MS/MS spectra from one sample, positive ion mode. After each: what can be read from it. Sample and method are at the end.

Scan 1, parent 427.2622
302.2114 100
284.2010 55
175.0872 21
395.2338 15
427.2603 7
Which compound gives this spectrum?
Likely formula C25H34N2O4 ([M+H]+, ion C25H35N2O4+). Retention time: 3398 s.
Peak assignments: 175.0872: C10H11N2O+; 284.2010: C19H26NO+; 302.2114: C19H28NO2+; 395.2338: C24H31N2O3+ loss of CH4O; 427.2603: C25H35N2O4+ (precursor)

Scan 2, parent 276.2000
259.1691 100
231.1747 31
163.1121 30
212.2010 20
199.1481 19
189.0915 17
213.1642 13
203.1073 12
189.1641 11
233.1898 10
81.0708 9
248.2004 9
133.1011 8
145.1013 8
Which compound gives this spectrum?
Not annotated. Retention time: 3398 s.

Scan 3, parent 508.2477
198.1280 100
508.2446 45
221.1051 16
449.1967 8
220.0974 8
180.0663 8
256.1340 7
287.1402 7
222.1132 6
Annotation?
Likely formula C28H33N3O6 ([M+H]+, ion C28H34N3O6+). Retention time: 3400 s.
Peak assignments: 180.0663: C9H10NO3+; 198.1280: C14H16N+; 220.0974: C12H14NO3+; 221.1051: C12H15NO3+•; 222.1132: C12H16NO3+; 256.1340: C16H18NO2+; 287.1402: C16H19N2O3+; 449.1967: C27H29O6+ loss of CH5N3; 508.2446: C28H34N3O6+ (precursor)

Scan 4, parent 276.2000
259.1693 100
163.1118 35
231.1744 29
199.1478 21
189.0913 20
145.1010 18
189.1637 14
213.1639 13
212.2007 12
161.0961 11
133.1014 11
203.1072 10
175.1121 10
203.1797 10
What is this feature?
Unknown. Retention time: 3400 s.

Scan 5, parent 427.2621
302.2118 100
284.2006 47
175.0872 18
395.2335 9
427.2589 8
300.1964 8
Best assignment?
Likely formula C25H34N2O4 ([M+H]+, ion C25H35N2O4+). Retention time: 3400 s.
Peak assignments: 175.0872: C10H11N2O+; 284.2006: C19H26NO+; 300.1964: C19H26NO2+; 302.2118: C19H28NO2+; 395.2335: C24H31N2O3+ loss of CH4O; 427.2589: C25H35N2O4+ (precursor)

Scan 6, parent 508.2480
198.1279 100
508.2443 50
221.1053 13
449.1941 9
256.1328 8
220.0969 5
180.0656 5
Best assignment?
Likely formula C28H33N3O6 ([M+H]+, ion C28H34N3O6+). Retention time: 3401 s.
Peak assignments: 180.0656: C9H10NO3+; 198.1279: C14H16N+; 220.0969: C12H14NO3+; 221.1053: C12H15NO3+•; 256.1328: C16H18NO2+; 508.2443: C28H34N3O6+ (precursor)

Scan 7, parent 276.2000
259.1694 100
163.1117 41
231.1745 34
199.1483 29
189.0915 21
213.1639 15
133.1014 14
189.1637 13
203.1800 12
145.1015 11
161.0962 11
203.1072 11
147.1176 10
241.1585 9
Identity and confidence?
No annotation. Retention time: 3401 s.

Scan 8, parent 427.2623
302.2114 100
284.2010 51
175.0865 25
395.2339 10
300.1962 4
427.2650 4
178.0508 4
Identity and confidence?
Likely formula C25H34N2O4 ([M+H]+, ion C25H35N2O4+). Retention time: 3402 s.
Peak assignments: 175.0865: C10H11N2O+; 178.0508: C9H8NO3+; 284.2010: C19H26NO+; 300.1962: C19H26NO2+; 302.2114: C19H28NO2+; 395.2339: C24H31N2O3+ loss of CH4O; 427.2650: C25H35N2O4+ (precursor)

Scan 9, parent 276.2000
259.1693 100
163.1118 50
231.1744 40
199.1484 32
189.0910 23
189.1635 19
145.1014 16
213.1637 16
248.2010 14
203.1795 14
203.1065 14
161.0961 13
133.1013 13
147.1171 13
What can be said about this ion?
Unassigned. Retention time: 3403 s.

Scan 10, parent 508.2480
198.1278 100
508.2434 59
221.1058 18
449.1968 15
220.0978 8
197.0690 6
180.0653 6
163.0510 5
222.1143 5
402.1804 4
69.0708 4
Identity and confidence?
Likely formula C28H33N3O6 ([M+H]+, ion C28H34N3O6+). Retention time: 3403 s.
Peak assignments: 69.0708: C5H9+; 163.0510: C8H7N2O2+; 180.0653: C9H10NO3+; 198.1278: C14H16N+; 220.0978: C12H14NO3+; 221.1058: C12H15NO3+•; 222.1143: C12H16NO3+; 402.1804: C24H24N3O3+; 449.1968: C27H29O6+ loss of CH5N3; 508.2434: C28H34N3O6+ (precursor)

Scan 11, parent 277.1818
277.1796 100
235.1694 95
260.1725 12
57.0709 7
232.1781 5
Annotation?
Tentative composition C17H25O3+. This scan alone may not settle the call. Retention time: 3404 s.
Chance of each structure for C17H24O3 [M+H]+: (2,6-ditert-butyl-4-formylphenyl) acetate, CC(=O)Oc1c(C(C)(C)C)cc(C=O)cc1C(C)(C)C: 11%; (6-tert-butyl-2,2,4-trimethyl-3H-1-benzofuran-5-yl) acetate, CC(=O)Oc1c(C(C)(C)C)cc2c(c1C)CC(C)(C)O2: 3%; [4-(3,5,5-trimethylhexanoyl)phenyl] acetate, CC(=O)Oc1ccc(C(=O)CC(C)CC(C)(C)C)cc1: 3%; other: 83%
Peak assignments: 57.0709: C4H9+; 235.1694: C15H23O2+ loss of C2H2O; 277.1796: C17H25O3+ (precursor)

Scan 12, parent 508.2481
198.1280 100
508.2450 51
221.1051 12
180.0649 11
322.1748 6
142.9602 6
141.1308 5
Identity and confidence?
Likely formula C28H33N3O6 ([M+H]+, ion C28H34N3O6+). This scan alone may not settle the call. Retention time: 3404 s.
Peak assignments: 198.1280: C14H16N+; 221.1051: C12H15NO3+•; 508.2450: C28H34N3O6+ (precursor)

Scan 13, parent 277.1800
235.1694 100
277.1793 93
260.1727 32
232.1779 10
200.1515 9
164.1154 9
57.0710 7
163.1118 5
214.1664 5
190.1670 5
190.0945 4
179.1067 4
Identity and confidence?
Tentative composition C17H25O3+. This scan alone may not settle the call. Retention time: 3405 s.
Chance of each structure for C17H24O3 [M+H]+: (2,6-ditert-butyl-4-formylphenyl) acetate, CC(=O)Oc1c(C(C)(C)C)cc(C=O)cc1C(C)(C)C: 11%; (6-tert-butyl-2,2,4-trimethyl-3H-1-benzofuran-5-yl) acetate, CC(=O)Oc1c(C(C)(C)C)cc2c(c1C)CC(C)(C)O2: 3%; [4-(3,5,5-trimethylhexanoyl)phenyl] acetate, CC(=O)Oc1ccc(C(=O)CC(C)CC(C)(C)C)cc1: 3%; other: 83%
Peak assignments: 57.0710: C4H9+; 163.1118: C11H15O+; 179.1067: C11H15O2+ loss of C6H10O; 235.1694: C15H23O2+ loss of C2H2O; 277.1793: C17H25O3+ (precursor)

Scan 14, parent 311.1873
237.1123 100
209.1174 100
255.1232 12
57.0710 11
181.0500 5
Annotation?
Likely formula C17H26O5 ([M+H]+, ion C17H27O5+). Retention time: 3411 s.
Peak assignments: 57.0710: C4H9+; 181.0500: C9H9O4+; 209.1174: C12H17O3+; 237.1123: C13H17O4+ loss of C4H10O; 255.1232: C13H19O5+ loss of C4H8

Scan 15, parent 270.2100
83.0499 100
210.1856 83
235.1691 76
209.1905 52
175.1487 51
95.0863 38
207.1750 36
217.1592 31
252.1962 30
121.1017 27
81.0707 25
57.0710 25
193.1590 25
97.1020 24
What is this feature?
Not annotated. Retention time: 3411 s.

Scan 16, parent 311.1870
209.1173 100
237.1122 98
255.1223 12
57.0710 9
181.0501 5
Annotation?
Likely formula C17H26O5 ([M+H]+, ion C17H27O5+). Retention time: 3412 s.
Peak assignments: 57.0710: C4H9+; 181.0501: C9H9O4+; 209.1173: C12H17O3+; 237.1122: C13H17O4+ loss of C4H10O; 255.1223: C13H19O5+ loss of C4H8

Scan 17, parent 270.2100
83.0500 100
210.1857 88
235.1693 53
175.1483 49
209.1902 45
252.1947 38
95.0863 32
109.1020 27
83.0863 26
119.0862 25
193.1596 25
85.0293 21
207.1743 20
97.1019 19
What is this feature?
No confident match or formula. Retention time: 3412 s.

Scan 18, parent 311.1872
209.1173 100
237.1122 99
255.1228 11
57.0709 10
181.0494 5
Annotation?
Likely formula C17H26O5 ([M+H]+, ion C17H27O5+). Retention time: 3413 s.
Peak assignments: 57.0709: C4H9+; 181.0494: C9H9O4+; 209.1173: C12H17O3+; 237.1122: C13H17O4+ loss of C4H10O; 255.1228: C13H19O5+ loss of C4H8

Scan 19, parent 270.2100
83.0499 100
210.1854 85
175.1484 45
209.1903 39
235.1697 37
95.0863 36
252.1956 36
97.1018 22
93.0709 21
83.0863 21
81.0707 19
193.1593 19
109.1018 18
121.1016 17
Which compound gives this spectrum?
No annotation. Retention time: 3413 s.

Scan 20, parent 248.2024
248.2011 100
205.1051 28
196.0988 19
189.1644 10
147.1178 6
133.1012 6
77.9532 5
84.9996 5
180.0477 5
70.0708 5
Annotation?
Tentative composition C16H26NO+. Retention time: 3413 s.

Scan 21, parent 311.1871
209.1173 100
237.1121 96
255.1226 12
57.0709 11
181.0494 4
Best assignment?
Likely formula C17H26O5 ([M+H]+, ion C17H27O5+). Retention time: 3414 s.
Peak assignments: 57.0709: C4H9+; 181.0494: C9H9O4+; 209.1173: C12H17O3+; 237.1121: C13H17O4+ loss of C4H10O; 255.1226: C13H19O5+ loss of C4H8

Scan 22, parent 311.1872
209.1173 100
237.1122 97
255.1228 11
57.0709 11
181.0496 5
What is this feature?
Likely formula C17H26O5 ([M+H]+, ion C17H27O5+). Retention time: 3416 s.
Peak assignments: 57.0709: C4H9+; 181.0496: C9H9O4+; 209.1173: C12H17O3+; 237.1122: C13H17O4+ loss of C4H10O; 255.1228: C13H19O5+ loss of C4H8

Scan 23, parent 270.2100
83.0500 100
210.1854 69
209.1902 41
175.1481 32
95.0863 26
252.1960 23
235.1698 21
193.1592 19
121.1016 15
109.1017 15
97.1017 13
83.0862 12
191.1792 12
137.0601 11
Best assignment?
Unassigned. Retention time: 3417 s.

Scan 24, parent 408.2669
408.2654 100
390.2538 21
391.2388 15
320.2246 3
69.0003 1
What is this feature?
Likely formula C25H33N3O2 ([M+H]+, ion C25H34N3O2+). Retention time: 3418 s.
Peak assignments: 320.2246: C22H28N2+•; 390.2538: C25H32N3O+ loss of H2O; 391.2388: C25H31N2O2+ loss of NH3; 408.2654: C25H34N3O2+ (precursor)

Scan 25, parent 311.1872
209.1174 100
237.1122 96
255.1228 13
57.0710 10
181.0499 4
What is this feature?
Likely formula C17H26O5 ([M+H]+, ion C17H27O5+). Retention time: 3419 s.
Peak assignments: 57.0710: C4H9+; 181.0499: C9H9O4+; 209.1174: C12H17O3+; 237.1122: C13H17O4+ loss of C4H10O; 255.1228: C13H19O5+ loss of C4H8

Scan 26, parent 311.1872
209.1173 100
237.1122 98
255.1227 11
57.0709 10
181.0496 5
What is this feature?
Likely formula C17H26O5 ([M+H]+, ion C17H27O5+). Retention time: 3420 s.
Peak assignments: 57.0709: C4H9+; 181.0496: C9H9O4+; 209.1173: C12H17O3+; 237.1122: C13H17O4+ loss of C4H10O; 255.1227: C13H19O5+ loss of C4H8

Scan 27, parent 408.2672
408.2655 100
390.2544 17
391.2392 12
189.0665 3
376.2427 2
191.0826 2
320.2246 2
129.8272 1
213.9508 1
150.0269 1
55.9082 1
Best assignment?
Tentative composition C25H34N3O2+. This scan alone may not settle the call. Retention time: 3421 s.
Peak assignments: 189.0665: C10H9N2O2+; 191.0826: C10H11N2O2+; 390.2544: C25H32N3O+ loss of H2O; 391.2392: C25H31N2O2+ loss of NH3; 408.2655: C25H34N3O2+ (precursor)

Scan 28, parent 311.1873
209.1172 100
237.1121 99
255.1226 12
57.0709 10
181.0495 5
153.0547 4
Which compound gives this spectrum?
Likely formula C17H26O5 ([M+H]+, ion C17H27O5+). Retention time: 3423 s.
Peak assignments: 57.0709: C4H9+; 153.0547: C8H9O3+; 181.0495: C9H9O4+; 209.1172: C12H17O3+; 237.1121: C13H17O4+ loss of C4H10O; 255.1226: C13H19O5+ loss of C4H8

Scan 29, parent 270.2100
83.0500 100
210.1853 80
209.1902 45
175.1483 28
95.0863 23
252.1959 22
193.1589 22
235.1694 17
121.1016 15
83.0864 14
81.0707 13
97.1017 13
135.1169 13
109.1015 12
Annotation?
No confident match or formula. Retention time: 3423 s.

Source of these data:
Species: Streptomyces coelicolor
MS platform: Diones UltiMate 3000
Preparation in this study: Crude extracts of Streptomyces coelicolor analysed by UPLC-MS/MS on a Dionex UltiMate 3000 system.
Project: Streptomyces data August 2019
Keywords: Streptomyces
